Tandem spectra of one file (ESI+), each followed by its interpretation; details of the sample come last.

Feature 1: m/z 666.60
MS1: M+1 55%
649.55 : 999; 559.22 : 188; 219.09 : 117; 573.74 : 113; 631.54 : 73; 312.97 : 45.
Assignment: Likely inorganic or metal-containing ion. Estimated probability 0.65. Retention 98.2 min. CE 35.

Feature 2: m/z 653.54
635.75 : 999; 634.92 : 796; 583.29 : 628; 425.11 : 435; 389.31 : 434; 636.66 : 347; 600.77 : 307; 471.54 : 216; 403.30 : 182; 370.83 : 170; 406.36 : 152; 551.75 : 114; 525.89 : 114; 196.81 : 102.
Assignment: Likely inorganic or metal-containing ion. Estimated probability 0.65. Retention 98.8 min. CE 35.

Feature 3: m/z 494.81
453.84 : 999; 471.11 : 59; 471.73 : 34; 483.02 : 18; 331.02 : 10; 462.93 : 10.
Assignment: Likely inorganic or metal-containing ion. Estimated probability 0.65. Retention 99.6 min. CE 35.

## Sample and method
Instrument: LTQ-FT (Thermo Fisher Scientific)
Run details: blank injection
Project: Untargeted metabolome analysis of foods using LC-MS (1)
